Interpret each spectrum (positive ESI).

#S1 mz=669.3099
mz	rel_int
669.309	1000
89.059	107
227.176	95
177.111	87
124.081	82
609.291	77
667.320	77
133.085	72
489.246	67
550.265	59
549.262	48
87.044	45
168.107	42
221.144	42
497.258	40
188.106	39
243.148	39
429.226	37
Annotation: Losses from the precursor: C6H12O6 to 489.246. Ion formula probably C31H50NaO14+. A better scan would help confirm this. RT = 5.8 min

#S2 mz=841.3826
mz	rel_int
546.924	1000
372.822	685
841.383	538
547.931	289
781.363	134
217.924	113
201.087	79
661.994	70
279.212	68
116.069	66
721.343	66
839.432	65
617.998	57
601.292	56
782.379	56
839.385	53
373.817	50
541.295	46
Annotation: Ion formula probably C39H62NaO18+. This ion alone may not settle the call. Some main peaks are unassigned, so the spectrum may be mixed. RT = 6.1 min

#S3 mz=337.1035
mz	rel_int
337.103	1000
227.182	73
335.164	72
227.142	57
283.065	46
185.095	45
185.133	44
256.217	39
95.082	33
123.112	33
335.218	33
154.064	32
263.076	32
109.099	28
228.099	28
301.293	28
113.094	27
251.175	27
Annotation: Ion formula probably C18H18NaO5+. A better scan would help confirm this. RT = 5.5 min

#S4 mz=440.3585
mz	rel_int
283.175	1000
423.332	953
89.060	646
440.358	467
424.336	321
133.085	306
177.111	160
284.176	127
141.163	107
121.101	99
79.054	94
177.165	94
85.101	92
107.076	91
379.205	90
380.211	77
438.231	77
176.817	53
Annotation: Fragments: 423.332 C22H47O7+, 283.175 C12H27O7+, 141.163 C10H21+, 133.085 C6H13O3+, 121.101 C9H13+, 89.060 C4H9O2+. [M+NH4]+ of C22H46O7; a weak lead is CCCCCCCCCCOCCOCCOCCOCCOCCOCCO or something close to it. Class: Organooxygen compounds. RT = 5.9 min.
Ranked candidates for C22H46O7 [M+NH4]+: CCCCCCCCCCOCCOCCOCCOCCOCCOCCO (59%); CC(C)CCCCCCCOCCOCCOCCOCCOCCOCCO (5%); CCCCCC(CCC)COCCOCCOCCOCCOCCOCCO (3%); not listed (33%)

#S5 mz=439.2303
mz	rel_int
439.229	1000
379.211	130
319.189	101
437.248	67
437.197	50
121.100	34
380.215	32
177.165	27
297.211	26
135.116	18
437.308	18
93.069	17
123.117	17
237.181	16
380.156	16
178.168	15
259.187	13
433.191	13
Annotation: Fragments: 379.211 C21H31O6+, 319.189 C19H27O4+, 135.116 C10H15+, 121.100 C9H13+. Ion formula probably C21H36NaO8+. RT = 5.8 min

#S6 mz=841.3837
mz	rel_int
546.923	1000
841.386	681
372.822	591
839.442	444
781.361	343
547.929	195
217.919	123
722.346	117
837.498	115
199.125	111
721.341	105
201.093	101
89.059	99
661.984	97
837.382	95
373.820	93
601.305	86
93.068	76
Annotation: Losses from the precursor: C2H4O2 to 781.361. By mass alone: 89.059 C4H9O2+. Formula: undetermined. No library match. RT = 6.1 min

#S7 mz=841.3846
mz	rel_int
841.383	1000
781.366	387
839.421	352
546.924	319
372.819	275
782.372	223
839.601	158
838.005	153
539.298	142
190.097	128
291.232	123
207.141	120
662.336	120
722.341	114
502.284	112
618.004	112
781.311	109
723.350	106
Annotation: Ion formula probably C39H62NaO18+. This ion alone may not settle the call. RT = 6.0 min

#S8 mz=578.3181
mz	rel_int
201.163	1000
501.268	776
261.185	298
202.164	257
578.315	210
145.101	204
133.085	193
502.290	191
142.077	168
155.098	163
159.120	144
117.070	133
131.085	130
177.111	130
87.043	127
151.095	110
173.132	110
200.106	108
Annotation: Ion formula probably C27H48NO12+. A better scan would help confirm this. RT = 5.7 min

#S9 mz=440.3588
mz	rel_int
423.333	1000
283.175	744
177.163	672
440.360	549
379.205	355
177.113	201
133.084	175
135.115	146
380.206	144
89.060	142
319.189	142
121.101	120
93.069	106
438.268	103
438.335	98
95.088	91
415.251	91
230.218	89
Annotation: Ion formula C22H50NO7+; adduct and structure open. Class: Organooxygen compounds. A better scan would help confirm this. RT = 6.0 min

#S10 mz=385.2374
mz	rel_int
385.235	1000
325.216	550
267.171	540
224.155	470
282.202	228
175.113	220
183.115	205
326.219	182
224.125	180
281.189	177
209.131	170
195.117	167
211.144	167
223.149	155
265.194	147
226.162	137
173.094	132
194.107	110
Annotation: Losses from the precursor: C2H4O2 to 325.216. Fragment formulas: 325.216 C22H29O2+, 281.189 C20H25O+, 183.115 C14H15+. Ion formula C24H33O4+; adduct and structure open. RT = 5.6 min

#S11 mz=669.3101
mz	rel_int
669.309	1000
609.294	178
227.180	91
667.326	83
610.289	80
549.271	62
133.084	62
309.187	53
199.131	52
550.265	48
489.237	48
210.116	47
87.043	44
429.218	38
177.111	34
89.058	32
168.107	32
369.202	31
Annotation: Ion formula probably C31H50NaO14+. A better scan would help confirm this. RT = 5.8 min

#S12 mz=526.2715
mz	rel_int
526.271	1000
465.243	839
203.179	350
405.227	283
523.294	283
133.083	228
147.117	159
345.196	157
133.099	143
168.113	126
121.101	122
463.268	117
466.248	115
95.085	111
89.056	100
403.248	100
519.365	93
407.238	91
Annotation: By mass alone: 121.101 C9H13+, 95.085 C7H11+. Formula: undetermined. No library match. RT = 5.9 min

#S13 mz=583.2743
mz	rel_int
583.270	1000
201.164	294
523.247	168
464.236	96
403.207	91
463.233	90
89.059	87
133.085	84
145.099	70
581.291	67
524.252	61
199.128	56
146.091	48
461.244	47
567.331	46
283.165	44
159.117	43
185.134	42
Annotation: Losses from the precursor: C6H12O6 to 403.207. Ion formula probably C27H44NaO12+. A better scan would help confirm this. RT = 5.7 min

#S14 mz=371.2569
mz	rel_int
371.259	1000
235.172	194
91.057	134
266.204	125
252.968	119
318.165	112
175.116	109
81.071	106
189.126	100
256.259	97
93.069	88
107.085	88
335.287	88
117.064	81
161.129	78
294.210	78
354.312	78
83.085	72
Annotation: Ion formula C24H35O3+; adduct and structure open. A better scan would help confirm this. RT = 5.9 min

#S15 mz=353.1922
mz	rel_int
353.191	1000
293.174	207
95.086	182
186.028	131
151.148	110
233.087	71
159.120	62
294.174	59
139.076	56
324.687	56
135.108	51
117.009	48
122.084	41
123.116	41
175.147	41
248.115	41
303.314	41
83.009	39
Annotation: Ion formula C17H30NaO6+; adduct and structure open. A better scan would help confirm this. RT = 5.8 min

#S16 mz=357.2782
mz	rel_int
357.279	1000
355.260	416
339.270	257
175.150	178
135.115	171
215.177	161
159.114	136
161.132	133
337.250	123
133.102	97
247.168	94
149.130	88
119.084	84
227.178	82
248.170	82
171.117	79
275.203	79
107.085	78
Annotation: Ion formula C24H37O2+; adduct and structure open. RT = 5.5 min

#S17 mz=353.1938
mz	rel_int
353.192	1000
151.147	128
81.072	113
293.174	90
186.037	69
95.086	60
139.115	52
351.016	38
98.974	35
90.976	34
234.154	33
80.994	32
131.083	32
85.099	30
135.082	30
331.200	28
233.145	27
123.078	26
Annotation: Assigned ions: 293.174 C17H25O4+, 151.147 C11H19+, 123.078 C6H12NaO+, 80.994 C2H2NaO2+. Ion formula probably C17H30NaO6+. RT = 5.7 min

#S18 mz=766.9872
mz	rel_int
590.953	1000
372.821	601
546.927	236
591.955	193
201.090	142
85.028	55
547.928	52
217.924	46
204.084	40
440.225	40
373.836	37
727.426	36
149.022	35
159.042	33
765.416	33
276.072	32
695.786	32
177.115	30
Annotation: Losses from the precursor: C6H8O6 to 590.953. By mass alone: 85.028 C4H5O2+. Formula: undetermined. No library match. RT = 5.7 min

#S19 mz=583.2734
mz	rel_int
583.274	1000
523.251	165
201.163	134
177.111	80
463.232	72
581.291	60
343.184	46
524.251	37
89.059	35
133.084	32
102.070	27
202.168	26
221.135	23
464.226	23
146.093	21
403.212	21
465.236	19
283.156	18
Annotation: Losses from the precursor: C2H4O2 to 523.251. By mass alone: 89.059 C4H9O2+. Commonly read as 89.059 (polyethylene glycol unit), though other structures fit. Formula: undetermined. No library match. RT = 5.7 min

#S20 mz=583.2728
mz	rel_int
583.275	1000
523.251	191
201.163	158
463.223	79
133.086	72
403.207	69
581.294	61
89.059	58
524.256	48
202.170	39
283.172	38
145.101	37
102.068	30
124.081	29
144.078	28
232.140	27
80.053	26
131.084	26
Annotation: Losses from the precursor: C2H4O2 to 523.251, C6H12O6 to 403.207. By mass alone: 145.101 C11H13+, 133.086 C6H13O3+, 131.084 C10H11+, 89.059 C4H9O2+. Commonly read as 133.086 (polyethylene glycol unit), 89.059 (polyethylene glycol unit), though other structures fit. Formula: undetermined. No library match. RT = 5.7 min

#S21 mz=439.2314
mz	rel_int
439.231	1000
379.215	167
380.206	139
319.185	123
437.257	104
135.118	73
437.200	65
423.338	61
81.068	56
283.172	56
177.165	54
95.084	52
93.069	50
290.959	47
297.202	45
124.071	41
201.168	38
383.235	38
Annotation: Ion formula probably C21H36NaO8+. A better scan would help confirm this. RT = 5.8 min

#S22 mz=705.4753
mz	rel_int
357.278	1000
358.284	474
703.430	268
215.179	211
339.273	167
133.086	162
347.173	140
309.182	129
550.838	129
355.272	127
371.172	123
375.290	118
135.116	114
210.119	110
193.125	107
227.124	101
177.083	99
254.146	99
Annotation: By mass alone: 135.116 C10H15+, 133.086 C6H13O3+. Commonly read as 133.086 (polyethylene glycol unit), though other structures fit. Formula: undetermined. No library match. RT = 5.5 min

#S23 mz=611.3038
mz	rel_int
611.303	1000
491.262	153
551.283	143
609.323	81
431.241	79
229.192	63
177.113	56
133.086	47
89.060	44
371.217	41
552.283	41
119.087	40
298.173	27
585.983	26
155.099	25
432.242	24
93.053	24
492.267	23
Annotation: Ion formula probably C29H48NaO12+. A better scan would help confirm this. RT = 6.0 min

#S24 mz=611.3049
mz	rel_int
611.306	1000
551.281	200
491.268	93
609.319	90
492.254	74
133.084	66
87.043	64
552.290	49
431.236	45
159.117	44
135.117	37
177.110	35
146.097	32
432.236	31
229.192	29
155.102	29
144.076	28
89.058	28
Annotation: Losses from the precursor: C2H4O2 to 551.281. By mass alone: 159.117 C12H15+, 135.117 C10H15+, 87.043 C4H7O2+. Formula: undetermined. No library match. RT = 6.0 min

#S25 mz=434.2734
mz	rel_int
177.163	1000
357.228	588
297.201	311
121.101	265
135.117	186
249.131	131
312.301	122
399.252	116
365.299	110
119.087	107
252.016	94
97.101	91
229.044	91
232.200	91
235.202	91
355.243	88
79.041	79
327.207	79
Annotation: Ion formula probably C21H40NO8+. A better scan would help confirm this. RT = 6.0 min

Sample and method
Organism or sample type: Homo sapiens
Instrument: maXis impact HD
Study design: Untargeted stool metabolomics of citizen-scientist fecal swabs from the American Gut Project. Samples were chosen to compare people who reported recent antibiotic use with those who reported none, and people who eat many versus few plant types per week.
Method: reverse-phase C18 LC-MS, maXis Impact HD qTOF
Material: stool (fecal swab)
Extract: 90% ethanol-water
Data set: American Gut Phase 1 - Metabolomics
Accession: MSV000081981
